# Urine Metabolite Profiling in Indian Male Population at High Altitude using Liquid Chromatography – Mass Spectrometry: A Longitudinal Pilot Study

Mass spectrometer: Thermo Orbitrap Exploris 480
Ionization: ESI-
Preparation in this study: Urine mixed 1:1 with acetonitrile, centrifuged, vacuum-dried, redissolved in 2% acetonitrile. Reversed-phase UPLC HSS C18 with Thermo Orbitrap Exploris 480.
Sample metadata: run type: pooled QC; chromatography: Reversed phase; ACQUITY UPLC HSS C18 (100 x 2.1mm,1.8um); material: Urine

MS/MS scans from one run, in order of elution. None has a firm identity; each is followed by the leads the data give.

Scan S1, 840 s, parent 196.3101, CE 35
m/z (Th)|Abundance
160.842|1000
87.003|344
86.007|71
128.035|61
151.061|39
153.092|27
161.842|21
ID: Reads as inorganic or metal-containing ion. A better scan would help confirm this. Confidence 0.78.

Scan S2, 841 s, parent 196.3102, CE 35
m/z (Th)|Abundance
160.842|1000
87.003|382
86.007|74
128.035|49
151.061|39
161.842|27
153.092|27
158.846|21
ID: Reads as inorganic or metal-containing ion. A better scan would help confirm this. Confidence 0.78.

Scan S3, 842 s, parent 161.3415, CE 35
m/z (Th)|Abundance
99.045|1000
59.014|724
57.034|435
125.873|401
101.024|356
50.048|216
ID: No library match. No confident formula.

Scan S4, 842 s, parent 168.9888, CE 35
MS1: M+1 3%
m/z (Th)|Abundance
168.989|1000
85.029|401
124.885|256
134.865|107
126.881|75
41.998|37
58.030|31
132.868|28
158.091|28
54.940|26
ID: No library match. No confident formula. Small ions: 85.029 C4H5O2-.

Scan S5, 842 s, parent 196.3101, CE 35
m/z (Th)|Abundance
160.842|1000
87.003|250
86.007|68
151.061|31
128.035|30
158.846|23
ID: Reads as inorganic or metal-containing ion. A better scan would help confirm this. Confidence 0.78.

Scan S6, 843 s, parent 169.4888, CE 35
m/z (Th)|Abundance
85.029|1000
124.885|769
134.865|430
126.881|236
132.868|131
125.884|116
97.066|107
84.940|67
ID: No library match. No confident formula.

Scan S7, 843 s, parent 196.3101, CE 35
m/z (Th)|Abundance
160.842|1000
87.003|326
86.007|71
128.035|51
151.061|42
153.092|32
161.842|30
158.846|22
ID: Reads as inorganic or metal-containing ion. A better scan would help confirm this. Confidence 0.78.

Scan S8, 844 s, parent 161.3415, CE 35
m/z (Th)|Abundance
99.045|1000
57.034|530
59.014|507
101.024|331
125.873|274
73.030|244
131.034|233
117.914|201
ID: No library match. No confident formula.

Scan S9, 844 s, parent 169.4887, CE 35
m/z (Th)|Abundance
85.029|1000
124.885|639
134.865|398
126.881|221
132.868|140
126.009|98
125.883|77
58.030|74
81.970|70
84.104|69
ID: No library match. No confident formula.

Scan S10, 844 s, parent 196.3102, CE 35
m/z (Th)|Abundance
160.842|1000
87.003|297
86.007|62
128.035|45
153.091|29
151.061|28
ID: Reads as inorganic or metal-containing ion. A better scan would help confirm this. Confidence 0.78.

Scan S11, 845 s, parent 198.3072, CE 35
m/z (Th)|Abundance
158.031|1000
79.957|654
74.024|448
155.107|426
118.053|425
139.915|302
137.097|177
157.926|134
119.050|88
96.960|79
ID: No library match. No confident formula.

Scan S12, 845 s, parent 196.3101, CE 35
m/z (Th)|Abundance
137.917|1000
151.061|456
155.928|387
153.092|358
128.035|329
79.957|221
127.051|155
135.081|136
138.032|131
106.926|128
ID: Reads as inorganic or metal-containing ion. A better scan would help confirm this. Confidence 0.78.

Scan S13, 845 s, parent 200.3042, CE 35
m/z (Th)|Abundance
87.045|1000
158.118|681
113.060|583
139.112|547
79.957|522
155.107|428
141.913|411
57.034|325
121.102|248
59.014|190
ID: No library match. No confident formula.

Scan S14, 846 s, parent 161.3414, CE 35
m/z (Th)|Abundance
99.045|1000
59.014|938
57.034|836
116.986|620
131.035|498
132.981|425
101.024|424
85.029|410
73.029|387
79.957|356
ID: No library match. No confident formula.

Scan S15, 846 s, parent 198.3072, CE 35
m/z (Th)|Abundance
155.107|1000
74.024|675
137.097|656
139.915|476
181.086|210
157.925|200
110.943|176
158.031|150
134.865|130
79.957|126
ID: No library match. No confident formula.

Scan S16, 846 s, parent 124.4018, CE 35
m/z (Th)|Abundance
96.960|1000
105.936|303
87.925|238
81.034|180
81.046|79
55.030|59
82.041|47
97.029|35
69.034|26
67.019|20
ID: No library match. No confident formula.

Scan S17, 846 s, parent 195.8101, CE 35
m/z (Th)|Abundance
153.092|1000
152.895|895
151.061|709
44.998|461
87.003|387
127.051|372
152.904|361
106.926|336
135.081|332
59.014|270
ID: Reads as inorganic or metal-containing ion. A better scan would help confirm this. Confidence 0.64.

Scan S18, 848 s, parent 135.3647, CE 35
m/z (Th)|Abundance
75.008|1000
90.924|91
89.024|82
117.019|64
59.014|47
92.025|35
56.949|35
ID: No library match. No confident formula.

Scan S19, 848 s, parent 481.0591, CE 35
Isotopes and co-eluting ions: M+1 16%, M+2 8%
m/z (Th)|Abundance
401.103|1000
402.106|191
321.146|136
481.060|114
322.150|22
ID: Likely copper adduct ion: CuC18H26O9S-. Confidence 0.55.

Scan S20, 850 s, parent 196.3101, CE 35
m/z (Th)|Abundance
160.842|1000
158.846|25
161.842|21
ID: Reads as inorganic or metal-containing ion. Confidence 0.80.

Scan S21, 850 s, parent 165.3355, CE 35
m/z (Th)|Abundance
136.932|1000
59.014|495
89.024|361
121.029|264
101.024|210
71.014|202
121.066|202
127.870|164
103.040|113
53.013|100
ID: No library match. No confident formula.

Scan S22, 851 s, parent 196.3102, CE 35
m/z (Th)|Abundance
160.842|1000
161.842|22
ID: Reads as inorganic or metal-containing ion. Confidence 0.80.

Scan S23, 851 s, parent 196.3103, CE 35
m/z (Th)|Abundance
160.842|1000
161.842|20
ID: Reads as inorganic or metal-containing ion. Confidence 0.80.

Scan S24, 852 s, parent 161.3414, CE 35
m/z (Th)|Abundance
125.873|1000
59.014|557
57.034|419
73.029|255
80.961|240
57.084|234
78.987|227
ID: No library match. No confident formula.

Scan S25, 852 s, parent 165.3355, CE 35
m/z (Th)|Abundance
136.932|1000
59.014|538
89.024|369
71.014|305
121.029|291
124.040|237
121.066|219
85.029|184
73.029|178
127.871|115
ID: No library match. No confident formula.

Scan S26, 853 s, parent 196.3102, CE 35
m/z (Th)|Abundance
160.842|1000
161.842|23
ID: Reads as inorganic or metal-containing ion. Confidence 0.80.

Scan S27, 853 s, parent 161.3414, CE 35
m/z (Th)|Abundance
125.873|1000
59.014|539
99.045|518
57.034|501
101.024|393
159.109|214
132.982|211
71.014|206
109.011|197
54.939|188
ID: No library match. No confident formula.

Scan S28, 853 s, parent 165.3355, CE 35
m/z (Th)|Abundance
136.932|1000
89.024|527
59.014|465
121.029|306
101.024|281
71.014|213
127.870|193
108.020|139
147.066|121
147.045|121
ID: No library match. No confident formula.

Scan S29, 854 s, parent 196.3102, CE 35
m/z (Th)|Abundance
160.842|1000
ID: Reads as inorganic or metal-containing ion. Confidence 0.80.

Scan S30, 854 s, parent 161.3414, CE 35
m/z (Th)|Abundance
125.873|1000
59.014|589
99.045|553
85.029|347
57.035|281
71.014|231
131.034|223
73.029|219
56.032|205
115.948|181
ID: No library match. No confident formula.

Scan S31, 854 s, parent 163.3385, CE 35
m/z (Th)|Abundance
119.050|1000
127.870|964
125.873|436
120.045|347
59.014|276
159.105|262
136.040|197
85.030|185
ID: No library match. No confident formula.

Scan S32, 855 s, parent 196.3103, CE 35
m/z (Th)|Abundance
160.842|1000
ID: Reads as inorganic or metal-containing ion. Confidence 0.80.

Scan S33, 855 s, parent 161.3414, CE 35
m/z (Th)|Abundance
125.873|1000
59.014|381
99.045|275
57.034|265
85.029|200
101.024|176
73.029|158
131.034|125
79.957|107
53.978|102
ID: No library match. No confident formula.

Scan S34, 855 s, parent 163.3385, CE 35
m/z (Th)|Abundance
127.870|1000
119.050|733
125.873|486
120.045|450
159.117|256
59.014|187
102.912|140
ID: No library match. No confident formula.
